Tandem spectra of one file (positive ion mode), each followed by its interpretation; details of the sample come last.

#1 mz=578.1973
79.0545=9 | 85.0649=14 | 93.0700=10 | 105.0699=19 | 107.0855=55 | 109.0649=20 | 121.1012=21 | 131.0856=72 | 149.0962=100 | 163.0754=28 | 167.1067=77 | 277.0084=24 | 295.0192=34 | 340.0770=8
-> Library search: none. Candidate ion formulas, none certain: C22H38NNaO13P+, score 0.26. By mass alone: 167.1067 C10H15O2+, 149.0962 C10H13O+, 131.0856 C10H11+, 121.1012 C9H13+, 109.0649 C7H9O+, 107.0855 C8H11+, 105.0699 C8H9+, 93.0700 C7H9+, 85.0649 C5H9O+, 79.0545 C6H7+. Eluted at 649 s.

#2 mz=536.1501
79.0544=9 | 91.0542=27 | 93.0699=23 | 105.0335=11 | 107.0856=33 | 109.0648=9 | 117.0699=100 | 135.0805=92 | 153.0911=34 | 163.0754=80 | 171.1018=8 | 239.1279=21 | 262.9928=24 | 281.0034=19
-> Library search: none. Candidate ion formulas, none certain: C19H32NNaO13P+, score 0.19. By mass alone: 171.1018 C9H15O3+, 153.0911 C9H13O2+, 135.0805 C9H11O+, 117.0699 C9H9+, 109.0648 C7H9O+, 107.0856 C8H11+, 93.0699 C7H9+, 91.0542 C7H7+, 79.0544 C6H7+. Eluted at 649 s.

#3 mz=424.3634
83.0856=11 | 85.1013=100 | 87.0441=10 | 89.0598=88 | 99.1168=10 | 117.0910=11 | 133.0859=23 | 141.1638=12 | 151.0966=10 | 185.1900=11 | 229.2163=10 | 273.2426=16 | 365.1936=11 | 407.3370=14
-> Likely Laureth-5, CCCCCCCCCCCCOCCOCCOCCOCCOCCO or a close isomer (C22H46O6, [M+NH4]+). Likely class: Organooxygen compounds. Estimated probability 0.71. Eluted at 650 s.
Fragment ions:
- m/z 83.0856 C6H11+
- m/z 85.1013 C6H13+
- m/z 87.0441 C4H7O2+
- m/z 99.1168 C7H15+
- m/z 117.0910 C6H13O2+
- m/z 141.1638 C10H21+
- m/z 151.0966 C6H15O4+
- m/z 185.1900 C12H25O+
- m/z 229.2163 C14H29O2+
- m/z 407.3370 C22H47O6+ (NH3 lost)

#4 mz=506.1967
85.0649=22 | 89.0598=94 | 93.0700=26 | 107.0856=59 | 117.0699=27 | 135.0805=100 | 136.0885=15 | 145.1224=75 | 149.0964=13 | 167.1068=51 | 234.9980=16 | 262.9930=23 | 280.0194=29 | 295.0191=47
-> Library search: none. Formula: undetermined. By mass alone: 167.1068 C10H15O2+, 149.0964 C10H13O+, 145.1224 C8H17O2+, 135.0805 C9H11O+, 117.0699 C9H9+, 107.0856 C8H11+, 93.0700 C7H9+, 89.0598 C4H9O2+, 85.0649 C5H9O+. Eluted at 651 s.

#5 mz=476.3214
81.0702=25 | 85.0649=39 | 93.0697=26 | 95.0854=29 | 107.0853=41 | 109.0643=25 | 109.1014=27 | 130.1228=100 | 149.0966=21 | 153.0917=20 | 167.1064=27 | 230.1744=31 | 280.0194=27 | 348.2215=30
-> Best ion formula, uncertain: C24H46NO8+. Estimated probability 0.84. Eluted at 651 s.
Fragment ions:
- m/z 81.0702 C6H9+
- m/z 85.0649 C5H9O+
- m/z 93.0697 C7H9+
- m/z 95.0854 C7H11+
- m/z 107.0853 C8H11+
- m/z 109.0643 C7H9O+
- m/z 109.1014 C8H13+
- m/z 149.0966 C10H13O+
- m/z 153.0917 C9H13O2+
- m/z 167.1064 C10H15O2+
- m/z 230.1744 C12H24NO3+

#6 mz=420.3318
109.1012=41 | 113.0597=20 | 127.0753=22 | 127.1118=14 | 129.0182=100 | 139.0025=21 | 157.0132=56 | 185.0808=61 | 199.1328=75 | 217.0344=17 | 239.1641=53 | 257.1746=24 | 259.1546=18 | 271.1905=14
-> Best ion formula, uncertain: C22H46NO6+. Estimated probability 0.66. Eluted at 653 s.
Fragment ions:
- m/z 109.1012 C8H13+
- m/z 113.0597 C6H9O2+
- m/z 127.0753 C7H11O2+
- m/z 127.1118 C8H15O+
- m/z 129.0182 C5H5O4+
- m/z 185.0808 C9H13O4+
- m/z 199.1328 C11H19O3+

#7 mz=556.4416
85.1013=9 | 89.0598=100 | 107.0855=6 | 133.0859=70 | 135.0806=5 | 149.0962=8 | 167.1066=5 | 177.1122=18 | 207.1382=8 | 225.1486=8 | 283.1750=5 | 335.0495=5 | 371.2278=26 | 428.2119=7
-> Likely Octaethylene glycol monododecyl ether, CCCCCCCCCCCCOCCOCCOCCOCCOCCOCCOCCOCCO or a close isomer (C28H58O9, [M+NH4]+). Likely class: Organooxygen compounds. Estimated probability 0.70. Eluted at 653 s.
Fragment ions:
- m/z 85.1013 C6H13+
- m/z 89.0598 C4H9O2+
- m/z 107.0855 C8H11+
- m/z 133.0859 C6H13O3+
- m/z 135.0806 C9H11O+
- m/z 149.0962 C10H13O+
- m/z 167.1066 C10H15O2+
- m/z 177.1122 C8H17O4+
- m/z 207.1382 C13H19O2+
- m/z 225.1486 C13H21O3+
- m/z 283.1750 C12H27O7+
- m/z 371.2278 C16H35O9+
Candidates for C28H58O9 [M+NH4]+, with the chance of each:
- Octaethylene glycol monododecyl ether, CCCCCCCCCCCCOCCOCCOCCOCCOCCOCCOCCOCCO, p=70%
- something else, p=30%

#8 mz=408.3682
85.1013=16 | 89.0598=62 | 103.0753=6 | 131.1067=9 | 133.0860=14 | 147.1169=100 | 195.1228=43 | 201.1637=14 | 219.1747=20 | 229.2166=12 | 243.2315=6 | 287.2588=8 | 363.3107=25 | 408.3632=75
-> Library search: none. Formula: undetermined. Neutral losses: C2H7N to 363.3107. By mass alone: 147.1169 C11H15+, 133.0860 C6H13O3+, 131.1067 C7H15O2+, 103.0753 C5H11O2+, 89.0598 C4H9O2+, 85.1013 C6H13+. Eluted at 654 s.

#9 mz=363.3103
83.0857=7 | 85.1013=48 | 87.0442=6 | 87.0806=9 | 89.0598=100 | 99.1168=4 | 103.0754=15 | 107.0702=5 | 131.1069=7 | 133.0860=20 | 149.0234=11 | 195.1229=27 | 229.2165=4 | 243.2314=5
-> Tentatively 3,6,9,12-Tetraoxatetracosan-1-ol, CCCCCCCCCCCCOCCOCCOCCOCCO or a related isomer (C20H42O5, [M+H]+). Likely class: Organooxygen compounds. Estimated probability 0.56. Eluted at 655 s.
Fragment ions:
- m/z 83.0857 C6H11+
- m/z 85.1013 C6H13+
- m/z 87.0442 C4H7O2+
- m/z 87.0806 C5H11O+
- m/z 103.0754 C5H11O2+
- m/z 107.0702 C4H11O3+
- m/z 131.1069 C7H15O2+
- m/z 195.1229 C8H19O5+
- m/z 229.2165 C14H29O2+
- m/z 243.2314 C15H31O2+
Candidates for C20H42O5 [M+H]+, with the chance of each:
- 3,6,9,12-Tetraoxatetracosan-1-ol, CCCCCCCCCCCCOCCOCCOCCOCCO, p=29%
- 2-[2-[2-[2-(3-methylundecoxy)ethoxy]ethoxy]ethoxy]ethanol, CCCCCCCCC(C)CCOCCOCCOCCOCCO, p=3%
- something else, p=68%

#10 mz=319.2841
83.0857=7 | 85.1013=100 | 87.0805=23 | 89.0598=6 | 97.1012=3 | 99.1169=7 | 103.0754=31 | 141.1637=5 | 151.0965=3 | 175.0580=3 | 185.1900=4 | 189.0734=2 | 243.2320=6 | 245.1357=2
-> Tentatively Triethylene Glycol Monododecyl Ether, CCCCCCCCCCCCOCCOCCOCCO or a related isomer (C18H38O4, [M+H]+). Likely class: Organooxygen compounds. Estimated probability 0.57. Eluted at 657 s.
Fragment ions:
- m/z 83.0857 C6H11+
- m/z 85.1013 C6H13+
- m/z 87.0805 C5H11O+
- m/z 99.1169 C7H15+
- m/z 103.0754 C5H11O2+
- m/z 141.1637 C10H21+
- m/z 185.1900 C12H25O+
- m/z 243.2320 C15H31O2+ (C3H8O2 lost)

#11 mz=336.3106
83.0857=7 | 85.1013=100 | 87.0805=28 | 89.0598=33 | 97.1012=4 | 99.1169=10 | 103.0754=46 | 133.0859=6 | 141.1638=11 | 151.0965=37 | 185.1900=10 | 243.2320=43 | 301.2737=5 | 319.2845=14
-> Tentatively Triethylene Glycol Monododecyl Ether, CCCCCCCCCCCCOCCOCCOCCO or a related isomer (C18H38O4, [M+NH4]+). Likely class: Organooxygen compounds. Estimated probability 0.60. Eluted at 657 s.
Fragment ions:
- m/z 83.0857 C6H11+
- m/z 85.1013 C6H13+
- m/z 87.0805 C5H11O+
- m/z 99.1169 C7H15+
- m/z 103.0754 C5H11O2+
- m/z 141.1638 C10H21+
- m/z 151.0965 C6H15O4+
- m/z 243.2320 C15H31O2+ (C3H11NO2 lost)
- m/z 301.2737 C18H37O3+ (H2O + NH3 lost)
- m/z 319.2845 C18H39O4+ (NH3 lost)

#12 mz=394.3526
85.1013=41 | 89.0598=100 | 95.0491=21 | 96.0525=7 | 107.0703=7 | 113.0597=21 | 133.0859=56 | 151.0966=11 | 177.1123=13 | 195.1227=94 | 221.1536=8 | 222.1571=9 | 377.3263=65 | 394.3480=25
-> Best ion formula, uncertain: C21H48NO5+. Another ion of the same compound would help confirm this. Estimated probability 0.68. Eluted at 657 s.
Fragment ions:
- m/z 85.1013 C6H13+
- m/z 95.0491 C6H7O+
- m/z 107.0703 C4H11O3+
- m/z 113.0597 C6H9O2+
- m/z 151.0966 C6H15O4+
- m/z 195.1227 C8H19O5+
- m/z 377.3263 C21H45O5+ (NH3 lost)

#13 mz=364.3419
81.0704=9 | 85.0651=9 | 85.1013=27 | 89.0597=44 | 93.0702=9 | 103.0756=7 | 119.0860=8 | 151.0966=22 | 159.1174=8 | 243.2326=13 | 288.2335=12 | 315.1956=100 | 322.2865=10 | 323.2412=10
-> Best ion formula, uncertain: C20H46NO4+. This scan alone may not settle the call. Eluted at 658 s.

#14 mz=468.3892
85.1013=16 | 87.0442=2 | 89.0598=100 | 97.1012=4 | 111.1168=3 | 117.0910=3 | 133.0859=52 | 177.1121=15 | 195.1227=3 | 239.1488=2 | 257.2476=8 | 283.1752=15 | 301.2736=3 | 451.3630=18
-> C24H54NO7+; most likely C24H50O7 as [M+NH4]+. No structure assigned. Likely class: Organooxygen compounds. Estimated probability 0.82. Eluted at 658 s.
Fragment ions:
- m/z 85.1013 C6H13+
- m/z 97.1012 C7H13+
- m/z 257.2476 C16H33O2+
- m/z 283.1752 C12H27O7+
- m/z 451.3630 C24H51O7+ (NH3 lost)
Candidates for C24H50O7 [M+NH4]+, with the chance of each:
- Hexaethylene glycol monododecyl ether, CCCCCCCCCCCCOCCOCCOCCOCCOCCOCCO, p=38%
- CCCCCCCCCCC(C)OCCOCCOCCOCCOCCOCCO (in silico), p=5%
- something else, p=57%

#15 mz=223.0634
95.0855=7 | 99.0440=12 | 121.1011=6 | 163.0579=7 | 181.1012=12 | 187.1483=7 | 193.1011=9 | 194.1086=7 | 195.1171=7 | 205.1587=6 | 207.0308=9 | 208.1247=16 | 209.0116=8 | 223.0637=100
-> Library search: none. Formula: undetermined. By mass alone: 99.0440 C5H7O2+, 95.0855 C7H11+. Eluted at 658 s.

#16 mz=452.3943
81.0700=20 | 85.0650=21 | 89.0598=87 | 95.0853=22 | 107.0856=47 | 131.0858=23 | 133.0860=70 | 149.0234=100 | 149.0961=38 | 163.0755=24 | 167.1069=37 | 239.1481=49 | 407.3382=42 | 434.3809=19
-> Best ion formula, uncertain: C24H54NO6+. Estimated probability 0.57. Eluted at 659 s.
Fragment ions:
- m/z 81.0700 C6H9+
- m/z 85.0650 C5H9O+
- m/z 95.0853 C7H11+
- m/z 107.0856 C8H11+
- m/z 131.0858 C10H11+
- m/z 149.0961 C10H13O+
- m/z 167.1069 C10H15O2+
- m/z 239.1481 C10H23O6+
- m/z 407.3382 C22H47O6+ (C2H7N lost)
Candidates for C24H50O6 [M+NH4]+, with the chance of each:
- CCCCCCCCCCCCCCOCCOCCOCCOCCOCCO, p=20%
- 1-hydroperoxy-1-(1-hydroperoxydodecylperoxy)dodecane, CCCCCCCCCCCC(OO)OOC(CCCCCCCCCCC)OO, p=10%
- something else, p=70%

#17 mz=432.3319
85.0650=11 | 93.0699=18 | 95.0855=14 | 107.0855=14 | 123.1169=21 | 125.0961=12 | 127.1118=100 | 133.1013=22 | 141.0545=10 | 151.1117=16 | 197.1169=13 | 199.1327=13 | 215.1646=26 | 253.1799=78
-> Best ion formula, uncertain: C23H46NO6+. Eluted at 661 s.
Fragment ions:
- m/z 85.0650 C5H9O+
- m/z 93.0699 C7H9+
- m/z 95.0855 C7H11+
- m/z 107.0855 C8H11+
- m/z 123.1169 C9H15+
- m/z 125.0961 C8H13O+
- m/z 127.1118 C8H15O+
- m/z 133.1013 C10H13+
- m/z 141.0545 C7H9O3+
- m/z 151.1117 C10H15O+
- m/z 197.1169 C11H17O3+
- m/z 199.1327 C11H19O3+
- m/z 215.1646 C12H23O3+

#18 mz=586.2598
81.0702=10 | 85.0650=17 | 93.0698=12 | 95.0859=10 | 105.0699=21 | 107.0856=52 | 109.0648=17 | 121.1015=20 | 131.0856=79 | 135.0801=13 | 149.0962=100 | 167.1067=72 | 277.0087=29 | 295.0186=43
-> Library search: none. Candidate ion formulas, none certain: C22H46NNaO13P+, score 0.09. By mass alone: 167.1067 C10H15O2+, 149.0962 C10H13O+, 135.0801 C9H11O+, 131.0856 C10H11+, 121.1015 C9H13+, 109.0648 C7H9O+, 107.0856 C8H11+, 105.0699 C8H9+, 95.0859 C7H11+, 93.0698 C7H9+, 85.0650 C5H9O+, 81.0702 C6H9+. Eluted at 662 s.

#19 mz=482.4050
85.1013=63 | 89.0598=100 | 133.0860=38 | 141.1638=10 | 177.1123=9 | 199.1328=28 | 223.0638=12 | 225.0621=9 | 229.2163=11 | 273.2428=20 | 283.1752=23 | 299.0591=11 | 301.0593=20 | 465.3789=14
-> C25H56NO7+; most likely C25H52O7 as [M+NH4]+. No structure assigned. Likely class: Organooxygen compounds. This scan alone may not settle the call. Estimated probability 0.84. Eluted at 662 s.
Fragment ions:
- m/z 85.1013 C6H13+
- m/z 141.1638 C10H21+
- m/z 199.1328 C11H19O3+
- m/z 229.2163 C14H29O2+
- m/z 283.1752 C12H27O7+
- m/z 465.3789 C25H53O7+ (NH3 lost)
Candidates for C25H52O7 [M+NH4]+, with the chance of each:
- CCCCCCCCCCCCCOCCOCCOCCOCCOCCOCCO, p=22%
- CCCCCCCCCCCC(C)OCCOCCOCCOCCOCCOCCO (in silico), p=6%
- something else, p=72%

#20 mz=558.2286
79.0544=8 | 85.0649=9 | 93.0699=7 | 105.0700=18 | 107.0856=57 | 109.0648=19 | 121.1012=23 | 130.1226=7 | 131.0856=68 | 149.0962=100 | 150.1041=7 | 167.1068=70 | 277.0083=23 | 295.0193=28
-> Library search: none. Candidate ion formulas, none certain: C20H42NNaO13P+, score 0.10; C26H41NO8PS+, score 0.09. By mass alone: 167.1068 C10H15O2+, 149.0962 C10H13O+, 131.0856 C10H11+, 130.1226 C7H16NO+, 121.1012 C9H13+, 109.0648 C7H9O+, 107.0856 C8H11+, 105.0700 C8H9+, 93.0699 C7H9+, 85.0649 C5H9O+, 79.0544 C6H7+. Eluted at 662 s.

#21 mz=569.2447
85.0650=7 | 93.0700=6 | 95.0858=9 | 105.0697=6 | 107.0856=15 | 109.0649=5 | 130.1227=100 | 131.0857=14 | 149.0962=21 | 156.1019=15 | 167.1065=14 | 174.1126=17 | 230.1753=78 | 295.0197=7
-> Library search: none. Formula: undetermined. By mass alone: 174.1126 C8H16NO3+, 156.1019 C8H14NO2+, 149.0962 C10H13O+, 131.0857 C10H11+, 130.1227 C7H16NO+, 107.0856 C8H11+, 105.0697 C8H9+, 95.0858 C7H11+, 93.0700 C7H9+, 85.0650 C5H9O+. Eluted at 663 s.

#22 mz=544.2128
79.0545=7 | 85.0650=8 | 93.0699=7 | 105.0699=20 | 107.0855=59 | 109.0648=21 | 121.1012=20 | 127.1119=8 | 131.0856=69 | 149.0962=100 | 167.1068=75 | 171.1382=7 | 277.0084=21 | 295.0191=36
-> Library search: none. Candidate ion formulas, none certain: C25H39NO8PS+, score 0.12; C23H34N3O12+, score 0.09; C19H40NNaO13P+, score 0.08. By mass alone: 171.1382 C10H19O2+, 167.1068 C10H15O2+, 149.0962 C10H13O+, 131.0856 C10H11+, 127.1119 C8H15O+, 121.1012 C9H13+, 109.0648 C7H9O+, 107.0855 C8H11+, 105.0699 C8H9+, 93.0699 C7H9+, 85.0650 C5H9O+, 79.0545 C6H7+. Eluted at 663 s.

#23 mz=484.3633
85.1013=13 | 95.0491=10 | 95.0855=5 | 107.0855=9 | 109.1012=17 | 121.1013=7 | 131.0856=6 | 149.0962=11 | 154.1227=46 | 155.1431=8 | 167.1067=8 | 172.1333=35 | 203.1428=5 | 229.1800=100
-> Composition C27H50NO6+; not identified further. This scan alone may not settle the call. Estimated probability 0.95. Eluted at 663 s.
Fragment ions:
- m/z 85.1013 C6H13+
- m/z 95.0491 C6H7O+
- m/z 95.0855 C7H11+
- m/z 107.0855 C8H11+
- m/z 109.1012 C8H13+
- m/z 121.1013 C9H13+
- m/z 131.0856 C10H11+
- m/z 149.0962 C10H13O+
- m/z 154.1227 C9H16NO+
- m/z 155.1431 C10H19O+
- m/z 167.1067 C10H15O2+
- m/z 172.1333 C9H18NO2+
- m/z 203.1428 C14H19O+
- m/z 229.1800 C13H25O3+

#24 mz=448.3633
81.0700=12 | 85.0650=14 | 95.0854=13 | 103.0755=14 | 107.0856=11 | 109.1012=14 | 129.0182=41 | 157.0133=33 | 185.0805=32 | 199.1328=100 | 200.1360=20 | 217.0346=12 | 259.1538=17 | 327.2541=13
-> C24H50NO6+; most likely C24H46O6 as [M+NH4]+. No structure assigned. This scan alone may not settle the call. Estimated probability 0.92. Eluted at 664 s.
Fragment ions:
- m/z 81.0700 C6H9+
- m/z 85.0650 C5H9O+
- m/z 95.0854 C7H11+
- m/z 103.0755 C5H11O2+
- m/z 107.0856 C8H11+
- m/z 109.1012 C8H13+
- m/z 129.0182 C5H5O4+
- m/z 185.0805 C9H13O4+
- m/z 199.1328 C11H19O3+

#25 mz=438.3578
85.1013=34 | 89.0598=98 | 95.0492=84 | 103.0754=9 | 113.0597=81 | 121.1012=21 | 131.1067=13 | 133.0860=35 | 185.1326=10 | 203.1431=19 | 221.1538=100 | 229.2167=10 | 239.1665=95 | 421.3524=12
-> Best ion formula, uncertain: C26H48NO4+. Estimated probability 0.66. Eluted at 665 s.
Fragment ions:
- m/z 85.1013 C6H13+
- m/z 95.0492 C6H7O+
- m/z 103.0754 C5H11O2+
- m/z 113.0597 C6H9O2+
- m/z 121.1012 C9H13+
- m/z 131.1067 C7H15O2+
- m/z 185.1326 C14H17+
- m/z 203.1431 C14H19O+
- m/z 221.1538 C14H21O2+
- m/z 229.2167 C14H29O2+
- m/z 239.1665 C17H21N+•

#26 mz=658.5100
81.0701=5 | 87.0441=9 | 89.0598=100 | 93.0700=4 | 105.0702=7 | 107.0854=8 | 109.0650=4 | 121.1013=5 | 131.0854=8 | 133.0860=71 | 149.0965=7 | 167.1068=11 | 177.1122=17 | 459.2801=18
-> C33H72NO11+; most likely C33H68O11 as [M+NH4]+. No structure assigned. Likely class: Organooxygen compounds. Estimated probability 0.74. Eluted at 666 s.
Fragment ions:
- m/z 81.0701 C6H9+
- m/z 87.0441 C4H7O2+
- m/z 89.0598 C4H9O2+
- m/z 93.0700 C7H9+
- m/z 105.0702 C8H9+
- m/z 107.0854 C8H11+
- m/z 121.1013 C9H13+
- m/z 131.0854 C10H11+
- m/z 133.0860 C6H13O3+
- m/z 149.0965 C10H13O+
- m/z 167.1068 C10H15O2+
- m/z 177.1122 C8H17O4+
- m/z 459.2801 C20H43O11+
Candidates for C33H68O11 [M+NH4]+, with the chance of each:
- C13-Alcohol-10-ethoxylate, CCCCCCCCCCCCCOCCOCCOCCOCCOCCOCCOCCOCCOCCOCCO, p=22%
- CCCCCCCCCCCC(C)OCCOCCOCCOCCOCCOCCOCCOCCOCCOCCO, p=20%
- CC(C)CCCCCCCCCCOCCOCCOCCOCCOCCOCCOCCOCCOCCOCCO, p=5%
- something else, p=53%

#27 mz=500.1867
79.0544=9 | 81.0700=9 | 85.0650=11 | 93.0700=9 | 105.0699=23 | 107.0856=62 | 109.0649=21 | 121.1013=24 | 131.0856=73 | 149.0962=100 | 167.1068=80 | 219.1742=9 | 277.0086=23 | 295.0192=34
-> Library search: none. Candidate ion formulas, none certain: C21H30N3O11+, score 0.16. By mass alone: 167.1068 C10H15O2+, 149.0962 C10H13O+, 131.0856 C10H11+, 121.1013 C9H13+, 109.0649 C7H9O+, 107.0856 C8H11+, 105.0699 C8H9+, 93.0700 C7H9+, 85.0650 C5H9O+, 81.0700 C6H9+, 79.0544 C6H7+. Eluted at 667 s.

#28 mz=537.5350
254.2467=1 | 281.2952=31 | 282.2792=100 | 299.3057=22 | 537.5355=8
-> Likely N-[2-(hexadecanoylamino)ethyl]hexadecanamide, CCCCCCCCCCCCCCCC(=O)NCCNC(=O)CCCCCCCCCCCCCCC or a close isomer (C34H68N2O2, [M+H]+). Likely class: Fatty Acyls. Estimated probability 0.73. Eluted at 667 s.
Fragment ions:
- m/z 281.2952 C18H37N2+
- m/z 282.2792 C18H36NO+
- m/z 299.3057 C18H39N2O+
- m/z 537.5355 C34H69N2O2+ (precursor)
Candidates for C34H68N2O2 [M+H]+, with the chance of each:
- N-[2-(hexadecanoylamino)ethyl]hexadecanamide, CCCCCCCCCCCCCCCC(=O)NCCNC(=O)CCCCCCCCCCCCCCC, p=73%
- 2-hexyl-N-[2-(2-hexyldecanoylamino)ethyl]decanamide, CCCCCCCCC(CCCCCC)C(=O)NCCNC(=O)C(CCCCCC)CCCCCCCC, p=4%
- something else, p=23%

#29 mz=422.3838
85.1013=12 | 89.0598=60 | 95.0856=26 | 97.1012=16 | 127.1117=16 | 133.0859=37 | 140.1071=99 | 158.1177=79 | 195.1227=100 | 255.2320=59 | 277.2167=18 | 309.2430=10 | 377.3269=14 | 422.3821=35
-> Best ion formula, uncertain: C23H52NO5+. Estimated probability 0.64. Eluted at 668 s.
Fragment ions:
- m/z 85.1013 C6H13+
- m/z 95.0856 C7H11+
- m/z 97.1012 C7H13+
- m/z 127.1117 C8H15O+
- m/z 158.1177 C8H16NO2+
- m/z 195.1227 C8H19O5+
- m/z 377.3269 C21H45O5+ (C2H7N lost)
- m/z 422.3821 C23H52NO5+ (precursor)

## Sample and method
Source given for the study: environmental samples
Instrument: Q Exactive
Preparation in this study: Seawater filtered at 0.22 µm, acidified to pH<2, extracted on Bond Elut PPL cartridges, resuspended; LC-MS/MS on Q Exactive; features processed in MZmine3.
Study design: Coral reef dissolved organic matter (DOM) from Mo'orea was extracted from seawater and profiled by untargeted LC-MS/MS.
Setting: coral reef, Mo'orea
Material: seawater DOM (PPL extract)
Method: Q Exactive LC-MS/MS, PPL extract
Project: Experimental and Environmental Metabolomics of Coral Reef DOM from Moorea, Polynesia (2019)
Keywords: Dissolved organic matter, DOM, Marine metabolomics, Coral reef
